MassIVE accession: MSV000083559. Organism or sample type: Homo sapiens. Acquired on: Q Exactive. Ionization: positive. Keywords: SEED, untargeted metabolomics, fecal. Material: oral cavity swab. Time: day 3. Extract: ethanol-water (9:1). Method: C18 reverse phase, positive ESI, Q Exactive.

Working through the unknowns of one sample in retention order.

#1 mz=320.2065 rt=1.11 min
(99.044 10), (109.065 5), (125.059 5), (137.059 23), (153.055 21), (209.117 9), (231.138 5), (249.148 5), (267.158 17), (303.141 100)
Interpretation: Best ion formula, uncertain: C15H30NO6+. Another ion of the same compound would help confirm this. Much of the strong signal is not assigned to this ion.

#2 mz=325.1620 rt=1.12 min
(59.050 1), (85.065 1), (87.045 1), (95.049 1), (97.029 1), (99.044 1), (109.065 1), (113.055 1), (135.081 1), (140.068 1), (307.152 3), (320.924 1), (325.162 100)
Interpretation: Best ion formula, uncertain: C15H26NaO6+. This scan alone may not settle the call. (p = 0.84).
Peak assignments: 59.050 C3H7O+; 85.065 C5H9O+; 87.045 C4H7O2+; 95.049 C6H7O+; 97.029 C5H5O2+; 99.044 C5H7O2+; 109.065 C7H9O+; 135.081 C9H11O+ loss of C6H15NaO5; 307.152 C15H24NaO5+ loss of H2O; 325.162 C15H26NaO6+ (precursor)

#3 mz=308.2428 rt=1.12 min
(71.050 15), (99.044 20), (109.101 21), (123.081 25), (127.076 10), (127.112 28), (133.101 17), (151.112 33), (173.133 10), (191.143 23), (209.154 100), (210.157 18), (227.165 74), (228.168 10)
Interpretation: Ion C15H34NO5+, likely [M+NH4]+ of C15H30O5; structure open. (p = 0.77).
Peak assignments: 71.050 C4H7O+; 99.044 C5H7O2+; 109.101 C8H13+ loss of C7H21NO5; 127.076 C7H11O2+ loss of C8H23NO3; 127.112 C8H15O+ loss of C7H19NO4; 133.101 C10H13+ loss of C5H21NO5; 151.112 C10H15O+ loss of C5H19NO4; 191.143 C13H19O+ loss of C2H15NO4; 209.154 C13H21O2+ loss of C2H13NO3; 227.165 C13H23O3+ loss of C2H11NO2

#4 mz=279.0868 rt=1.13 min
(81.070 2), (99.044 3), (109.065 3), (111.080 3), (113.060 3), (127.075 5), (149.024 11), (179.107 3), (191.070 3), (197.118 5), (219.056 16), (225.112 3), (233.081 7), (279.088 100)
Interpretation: Ion C14H15O6+, likely [M+H]+ of C14H14O6; structure open. This scan alone may not settle the call. (p = 0.71).
Peak assignments: 81.070 C6H9+ loss of C8H6O6; 99.044 C5H7O2+ loss of C9H8O4; 109.065 C7H9O+ loss of C7H6O5; 111.080 C7H11O+ loss of C7H4O5; 113.060 C6H9O2+ loss of C8H6O4; 127.075 C7H11O2+ loss of C7H4O4; 149.024 C8H5O3+ loss of C6H10O3; 179.107 C11H15O2+ loss of C3O4; 191.070 C11H11O3+ loss of C3H4O3; 233.081 C13H13O4+ loss of CH2O2; 279.088 C14H15O6+ (precursor)

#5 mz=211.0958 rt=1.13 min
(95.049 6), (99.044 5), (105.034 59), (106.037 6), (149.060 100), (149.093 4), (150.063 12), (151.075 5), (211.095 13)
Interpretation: [M+H]+ of C11H14O4; a weak lead is 2-(2-Hydroxyethoxy)ethyl benzoate, O=C(OCCOCCO)c1ccccc1 or something close to it. Class: Benzene and substituted derivatives. (p = 0.52).
Peak assignments: 95.049 C6H7O+ loss of C5H8O3; 99.044 C5H7O2+ loss of C6H8O2; 105.034 C7H5O+ loss of C4H10O3; 149.060 C9H9O2+ loss of C2H6O2; 151.075 C9H11O2+ loss of C2H4O2; 211.095 C11H15O4+ (precursor)
Ranked candidates for C11H14O4 [M+H]+: 2-(2-Hydroxyethoxy)ethyl benzoate, O=C(OCCOCCO)c1ccccc1 (42%); not listed (58%)

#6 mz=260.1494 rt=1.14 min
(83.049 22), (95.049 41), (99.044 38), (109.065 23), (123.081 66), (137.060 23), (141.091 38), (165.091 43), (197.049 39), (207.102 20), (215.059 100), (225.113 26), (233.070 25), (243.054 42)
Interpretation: Ion C12H22NO5+, likely [M+NH4]+ of C12H18O5; structure open. This scan alone may not settle the call. (p = 0.82).
Peak assignments: 83.049 C5H7O+ loss of C7H15NO4; 95.049 C6H7O+ loss of C6H15NO4; 99.044 C5H7O2+ loss of C7H15NO3; 109.065 C7H9O+ loss of C5H13NO4; 137.060 C8H9O2+ loss of C4H13NO3; 141.091 C8H13O2+ loss of C4H9NO3; 165.091 C10H13O2+ loss of C2H9NO3; 207.102 C12H15O3+ loss of 2 H2O + NH3; 225.113 C12H17O4+ loss of H2O + NH3

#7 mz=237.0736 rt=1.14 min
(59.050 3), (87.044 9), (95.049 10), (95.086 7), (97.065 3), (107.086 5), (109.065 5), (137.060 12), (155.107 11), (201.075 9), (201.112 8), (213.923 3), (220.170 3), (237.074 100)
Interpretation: Ion C10H14NaO5+, likely [M+Na]+ of C10H14O5; structure open. (p = 0.77).
Peak assignments: 59.050 C3H7O+ loss of C7H7NaO4; 87.044 C4H7O2+ loss of C6H7NaO3; 95.049 C6H7O+ loss of C4H7NaO4; 95.086 C7H11+ loss of C3H3NaO5; 97.065 C6H9O+ loss of C4H5NaO4; 107.086 C8H11+ loss of C2H3NaO5; 109.065 C7H9O+ loss of C3H5NaO4; 137.060 C8H9O2+ loss of C2H5NaO3; 201.075 C9H13O5+ loss of CHNa; 237.074 C10H14NaO5+ (precursor)

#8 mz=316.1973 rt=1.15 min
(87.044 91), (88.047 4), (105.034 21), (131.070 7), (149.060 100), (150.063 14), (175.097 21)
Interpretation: Best ion formula, uncertain: C12H30NO8+. Another ion of the same compound would help confirm this. (p = 0.68).
Peak assignments: 87.044 C4H7O2+; 105.034 C7H5O+; 131.070 C6H11O3+ loss of C6H19NO5; 149.060 C9H9O2+ loss of C3H21NO6

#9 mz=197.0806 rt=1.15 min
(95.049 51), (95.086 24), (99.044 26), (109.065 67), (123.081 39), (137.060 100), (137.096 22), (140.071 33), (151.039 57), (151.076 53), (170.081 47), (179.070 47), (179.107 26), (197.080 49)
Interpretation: The ion is C10H13O4+. This scan alone may not settle the call. (p = 0.98).
Peak assignments: 95.049 C6H7O+ loss of C4H6O3; 95.086 C7H11+ loss of C3H2O4; 99.044 C5H7O2+ loss of C5H6O2; 109.065 C7H9O+ loss of C3H4O3; 137.060 C8H9O2+ loss of C2H4O2; 151.039 C8H7O3+ loss of C2H6O; 151.076 C9H11O2+ loss of CH2O2; 179.070 C10H11O3+ loss of H2O; 197.080 C10H13O4+ (precursor)

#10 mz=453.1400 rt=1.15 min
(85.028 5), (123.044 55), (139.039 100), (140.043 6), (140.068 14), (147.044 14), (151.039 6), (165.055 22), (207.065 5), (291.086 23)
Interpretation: [M+H]+ of C21H24O11; a weak lead is Catechin 7-O-glucopyranoside, OCC1OC(Oc2cc(O)c3c(c2)OC(c2ccc(O)c(O)c2)C(O)C3)C(O)C(O)C1O or something close to it. Class: Flavonoids. (p = 0.50).
Peak assignments: 85.028 C4H5O2+; 123.044 C7H7O2+; 139.039 C7H7O3+; 147.044 C9H7O2+; 151.039 C8H7O3+; 165.055 C9H9O3+; 207.065 C11H11O4+; 291.086 C15H15O6+ loss of C6H10O5
Ranked candidates for C21H24O11 [M+H]+: Catechin 7-O-glucopyranoside, OCC1OC(Oc2cc(O)c3c(c2)OC(c2ccc(O)c(O)c2)C(O)C3)C(O)C(O)C1O (50%); Catechin-5-O-glucoside, OCC1OC(Oc2cc(O)cc3c2CC(O)C(c2ccc(O)c(O)c2)O3)C(O)C(O)C1O (17%); Catechin 4'-O-glucopyranoside, OCC1OC(Oc2ccc(C3Oc4cc(O)cc(O)c4CC3O)cc2O)C(O)C(O)C1O (7%); Catechin 3'-glucoside, OCC1OC(Oc2cc(C3Oc4cc(O)cc(O)c4CC3O)ccc2O)C(O)C(O)C1O (5%); not listed (21%)

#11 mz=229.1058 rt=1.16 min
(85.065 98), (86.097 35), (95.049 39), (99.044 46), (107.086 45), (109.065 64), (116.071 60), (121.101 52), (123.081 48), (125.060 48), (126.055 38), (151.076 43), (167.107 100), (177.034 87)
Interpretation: Fragments with one fitting formula: 121.101 C9H13+, 107.086 C8H11+, 86.097 C5H12N+. Often a marker: 86.097 (leucine or isoleucine immonium); isomers are possible.

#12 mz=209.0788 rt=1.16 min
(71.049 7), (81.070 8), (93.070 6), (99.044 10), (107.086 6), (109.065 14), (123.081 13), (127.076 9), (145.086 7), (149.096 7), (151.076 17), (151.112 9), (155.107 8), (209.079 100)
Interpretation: Formula candidates: C9H14NaO4+, score 0.08. Fragments with one fitting formula: 107.086 C8H11+, 93.070 C7H9+, 81.070 C6H9+.

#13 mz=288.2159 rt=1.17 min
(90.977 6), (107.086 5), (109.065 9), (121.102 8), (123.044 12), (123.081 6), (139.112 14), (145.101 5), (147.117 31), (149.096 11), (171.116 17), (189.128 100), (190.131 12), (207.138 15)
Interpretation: Best ion formula, uncertain: C15H30NO4+. This scan alone may not settle the call. (p = 0.73).
Peak assignments: 107.086 C8H11+ loss of C7H19NO4; 109.065 C7H9O+ loss of C8H21NO3; 121.102 C9H13+ loss of C6H17NO4; 123.044 C7H7O2+ loss of C8H23NO2; 139.112 C9H15O+ loss of C6H15NO3; 145.101 C11H13+ loss of C4H17NO4; 147.117 C11H15+ loss of C4H15NO4; 149.096 C10H13O+ loss of C5H17NO3; 171.116 C13H15+ loss of C2H15NO4; 189.128 C13H17O+ loss of C2H13NO3; 207.138 C13H19O2+ loss of C2H11NO2

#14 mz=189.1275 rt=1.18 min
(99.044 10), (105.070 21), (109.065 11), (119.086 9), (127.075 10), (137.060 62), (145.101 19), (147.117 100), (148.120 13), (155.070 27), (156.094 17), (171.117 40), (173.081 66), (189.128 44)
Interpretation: Best ion formula, uncertain: C13H17O+. (p = 0.78).
Peak assignments: 105.070 C8H9+ loss of C5H8O; 109.065 C7H9O+ loss of C6H8; 119.086 C9H11+ loss of C4H6O; 145.101 C11H13+ loss of C2H4O; 147.117 C11H15+ loss of C2H2O; 171.117 C13H15+ loss of H2O; 189.128 C13H17O+ (precursor)

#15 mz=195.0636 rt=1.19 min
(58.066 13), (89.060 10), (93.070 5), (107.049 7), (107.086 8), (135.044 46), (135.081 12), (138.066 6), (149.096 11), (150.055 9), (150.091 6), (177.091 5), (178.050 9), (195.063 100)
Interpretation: Fragments with one fitting formula: 107.086 C8H11+, 93.070 C7H9+, 89.060 C4H9O2+, 58.066 C3H8N+. Often a marker: 89.060 (polyethylene glycol unit); isomers are possible.

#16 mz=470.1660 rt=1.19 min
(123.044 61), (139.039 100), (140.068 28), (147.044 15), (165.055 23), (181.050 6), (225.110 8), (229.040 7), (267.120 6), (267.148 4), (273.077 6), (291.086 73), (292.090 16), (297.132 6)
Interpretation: [M+NH4]+ of C21H24O11; a weak lead is Catechin 7-O-glucopyranoside, OCC1OC(Oc2cc(O)c3c(c2)OC(c2ccc(O)c(O)c2)C(O)C3)C(O)C(O)C1O or something close to it. Class: Flavonoids. This scan alone may not settle the call. (p = 0.52).
Peak assignments: 123.044 C7H7O2+; 139.039 C7H7O3+; 147.044 C9H7O2+; 165.055 C9H9O3+; 181.050 C9H9O4+; 273.077 C15H13O5+ loss of C6H15NO6; 291.086 C15H15O6+ loss of C6H13NO5; 297.132 C15H21O6+ loss of C6H7NO5
Ranked candidates for C21H24O11 [M+NH4]+: Catechin 7-O-glucopyranoside, OCC1OC(Oc2cc(O)c3c(c2)OC(c2ccc(O)c(O)c2)C(O)C3)C(O)C(O)C1O (35%); Catechin 3-O-glucose, OCC1OC(OC2Cc3c(O)cc(O)cc3OC2c2ccc(O)c(O)c2)C(O)C(O)C1O (9%); Catechin-5-O-glucoside, OCC1OC(Oc2cc(O)cc3c2CC(O)C(c2ccc(O)c(O)c2)O3)C(O)C(O)C1O (9%); Catechin 3'-glucoside, OCC1OC(Oc2cc(C3Oc4cc(O)cc(O)c4CC3O)ccc2O)C(O)C(O)C1O (3%); Catechin 4'-O-glucopyranoside, OCC1OC(Oc2ccc(C3Oc4cc(O)cc(O)c4CC3O)cc2O)C(O)C(O)C1O (3%); not listed (41%)

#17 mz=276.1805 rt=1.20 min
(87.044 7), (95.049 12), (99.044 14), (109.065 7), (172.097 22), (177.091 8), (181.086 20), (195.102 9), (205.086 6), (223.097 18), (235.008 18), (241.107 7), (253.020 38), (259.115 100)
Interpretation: Best ion formula, uncertain: C13H26NO5+. Another ion of the same compound would help confirm this. Much of the strong signal is not assigned to this ion.

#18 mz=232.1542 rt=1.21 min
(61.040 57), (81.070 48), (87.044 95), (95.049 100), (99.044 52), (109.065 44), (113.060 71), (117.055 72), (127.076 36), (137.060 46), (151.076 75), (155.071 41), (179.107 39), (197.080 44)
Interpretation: Best ion formula, uncertain: C11H22NO4+. (p = 0.82).
Peak assignments: 81.070 C6H9+ loss of C5H13NO4; 87.044 C4H7O2+ loss of C7H15NO2; 95.049 C6H7O+ loss of C5H15NO3; 99.044 C5H7O2+ loss of C6H15NO2; 109.065 C7H9O+ loss of C4H13NO3; 113.060 C6H9O2+ loss of C5H13NO2; 117.055 C5H9O3+ loss of C6H13NO; 127.076 C7H11O2+ loss of C4H11NO2; 137.060 C8H9O2+ loss of C3H13NO2; 151.076 C9H11O2+ loss of C2H11NO2; 155.071 C8H11O3+ loss of C3H11NO; 179.107 C11H15O2+ loss of 2 H2O + NH3

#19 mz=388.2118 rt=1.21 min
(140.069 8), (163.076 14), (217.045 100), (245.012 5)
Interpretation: Best ion formula, uncertain: C22H30NO5+. Much of the strong signal is not assigned to this ion.

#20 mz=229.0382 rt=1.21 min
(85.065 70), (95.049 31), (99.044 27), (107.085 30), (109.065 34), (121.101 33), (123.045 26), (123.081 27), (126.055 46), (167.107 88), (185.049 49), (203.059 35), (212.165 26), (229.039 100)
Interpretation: Losses from the precursor: CO2 to 185.049.

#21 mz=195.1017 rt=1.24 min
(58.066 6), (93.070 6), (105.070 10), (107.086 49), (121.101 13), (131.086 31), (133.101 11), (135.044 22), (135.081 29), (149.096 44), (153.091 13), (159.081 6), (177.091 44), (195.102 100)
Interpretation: Ion C11H15O3+, likely [M+H]+ of C11H14O3; structure open. (p = 0.88).
Peak assignments: 93.070 C7H9+ loss of C4H6O3; 105.070 C8H9+ loss of C3H6O3; 107.086 C8H11+ loss of C3H4O3; 121.101 C9H13+ loss of C2H2O3; 131.086 C10H11+ loss of CH2O2 + H2O; 133.101 C10H13+ loss of CH2O3; 135.044 C8H7O2+ loss of C3H8O; 135.081 C9H11O+ loss of C2H4O2; 149.096 C10H13O+ loss of CH2O2; 153.091 C9H13O2+ loss of C2H2O; 159.081 C11H11O+ loss of 2 H2O; 177.091 C11H13O2+ loss of H2O; 195.102 C11H15O3+ (precursor)
Ranked candidates for C11H14O3 [M+H]+: Galiellalactone, CC1C=C2C(=O)OC3CCC(C1)C23O (19%); Dehydrololiolide, (R)-, CC1(C)CC(=O)CC2(C)OC(=O)C=C12 (6%); 4a,5-dimethyl-4,5,6,7-tetrahydroisochromene-1,3-dione, CC1CCC=C2C(=O)OC(=O)CC21C (4%); 8-methyl-2-oxatricyclo[6.3.0.01,5]undecane-3,9-dione, CC12CCC3CC(=O)OC31CCC2=O (3%); not listed (68%)

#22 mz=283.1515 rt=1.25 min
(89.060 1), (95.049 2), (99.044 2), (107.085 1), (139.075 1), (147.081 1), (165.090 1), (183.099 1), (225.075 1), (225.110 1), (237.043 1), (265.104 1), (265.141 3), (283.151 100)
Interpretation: Ion C13H24NaO5+, likely [M+Na]+ of C13H24O5; structure open. This scan alone may not settle the call. (p = 0.82).
Peak assignments: 89.060 C4H9O2+ loss of C9H15NaO3; 95.049 C6H7O+ loss of C7H17NaO4; 99.044 C5H7O2+ loss of C8H17NaO3; 107.085 C8H11+ loss of C5H13NaO5; 139.075 C8H11O2+ loss of C5H13NaO3; 147.081 C10H11O+ loss of C3H13NaO4; 165.090 C10H13O2+ loss of C3H11NaO3; 183.099 C8H16NaO3+ loss of C5H8O2; 225.075 C9H14NaO5+ loss of C4H10; 225.110 C10H18NaO4+ loss of C3H6O; 265.141 C13H22NaO4+ loss of H2O; 283.151 C13H24NaO5+ (precursor)

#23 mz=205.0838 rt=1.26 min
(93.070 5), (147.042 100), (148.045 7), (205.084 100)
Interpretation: Best ion formula, uncertain: C10H14NaO3+. (p = 0.65).
Peak assignments: 93.070 C7H9+ loss of C3H5NaO3; 147.042 C7H8NaO2+ loss of C3H6O; 205.084 C10H14NaO3+ (precursor)

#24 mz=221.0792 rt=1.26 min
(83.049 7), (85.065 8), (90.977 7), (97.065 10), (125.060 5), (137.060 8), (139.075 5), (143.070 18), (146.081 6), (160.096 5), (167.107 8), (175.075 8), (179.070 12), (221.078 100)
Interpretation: Best ion formula, uncertain: C10H14NaO4+. (p = 0.61).
Peak assignments: 83.049 C5H7O+ loss of C5H7NaO3; 85.065 C5H9O+ loss of C5H5NaO3; 97.065 C6H9O+ loss of C4H5NaO3; 125.060 C7H9O2+ loss of C3H5NaO2; 137.060 C8H9O2+ loss of C2H5NaO2; 139.075 C8H11O2+ loss of C2H3NaO2; 143.070 C7H11O3+ loss of C3H3NaO; 179.070 C10H11O3+ loss of H3NaO; 221.078 C10H14NaO4+ (precursor)
Ranked candidates for C10H14O4 [M+Na]+: 3,4-diacetylhexane-2,5-dione, CC(=O)C(C(C)=O)C(C(C)=O)C(C)=O (10%); not listed (90%)

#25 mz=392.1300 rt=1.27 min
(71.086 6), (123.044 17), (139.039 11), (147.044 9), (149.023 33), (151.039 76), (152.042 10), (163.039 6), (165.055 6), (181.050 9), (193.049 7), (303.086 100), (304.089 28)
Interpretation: Ion C19H22NO8+, likely [M+NH4]+ of C19H18O8; structure open. (p = 0.89).
Peak assignments: 71.086 C5H11+; 123.044 C7H7O2+; 139.039 C7H7O3+; 147.044 C9H7O2+; 149.023 C8H5O3+; 151.039 C8H7O3+; 163.039 C9H7O3+; 165.055 C9H9O3+; 181.050 C9H9O4+; 193.049 C10H9O4+ loss of C9H13NO4; 303.086 C16H15O6+ loss of C3H7NO2

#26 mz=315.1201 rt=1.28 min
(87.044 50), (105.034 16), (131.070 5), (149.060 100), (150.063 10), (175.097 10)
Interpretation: Formula candidates: C13H19N2O7+, score 0.17. Fragments with one fitting formula: 87.044 C4H7O2+.

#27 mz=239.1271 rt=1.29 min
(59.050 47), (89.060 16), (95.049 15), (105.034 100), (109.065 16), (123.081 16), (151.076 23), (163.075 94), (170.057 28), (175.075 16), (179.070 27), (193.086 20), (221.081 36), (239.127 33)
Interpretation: Ion C13H19O4+, likely [M+H]+ of C13H18O4; structure open. (p = 0.85).
Peak assignments: 59.050 C3H7O+ loss of C10H12O3; 89.060 C4H9O2+ loss of C9H10O2; 95.049 C6H7O+ loss of C7H12O3; 105.034 C7H5O+ loss of C6H14O3; 109.065 C7H9O+ loss of C6H10O3; 151.076 C9H11O2+ loss of C4H8O2; 163.075 C10H11O2+ loss of C3H8O2; 175.075 C11H11O2+ loss of C2H8O2; 179.070 C10H11O3+ loss of C3H8O; 193.086 C11H13O3+ loss of C2H6O; 239.127 C13H19O4+ (precursor)

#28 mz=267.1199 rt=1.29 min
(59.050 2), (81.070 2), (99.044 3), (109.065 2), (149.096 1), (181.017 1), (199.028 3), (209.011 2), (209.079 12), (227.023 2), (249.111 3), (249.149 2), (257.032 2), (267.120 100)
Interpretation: Ion C12H20NaO5+, likely [M+Na]+ of C12H20O5; structure open. This scan alone may not settle the call. (p = 0.92).
Peak assignments: 59.050 C3H7O+; 81.070 C6H9+ loss of C6H11NaO5; 99.044 C5H7O2+ loss of C7H13NaO3; 109.065 C7H9O+ loss of C5H11NaO4; 149.096 C10H13O+ loss of C2H7NaO4; 209.079 C9H14NaO4+ loss of C3H6O; 249.111 C12H18NaO4+ loss of H2O; 267.120 C12H20NaO5+ (precursor)

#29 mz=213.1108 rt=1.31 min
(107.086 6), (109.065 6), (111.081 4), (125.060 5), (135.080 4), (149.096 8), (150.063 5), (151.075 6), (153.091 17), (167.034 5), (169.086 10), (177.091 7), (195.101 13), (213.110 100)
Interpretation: Formula candidates: C11H17O4+, score 0.78. Assuming C11H17O4+: assigned ions: 195.101 C11H15O3+, 177.091 C11H13O2+, 169.086 C9H13O3+, 153.091 C9H13O2+, 151.075 C9H11O2+, 149.096 C10H13O+, 135.080 C9H11O+, 125.060 C7H9O2+, 111.081 C7H11O+, 109.065 C7H9O+, 107.086 C8H11+. Losses from the precursor: H2O to 195.101, C2H4O2 to 153.091, CH2O2 + H2O to 149.096.
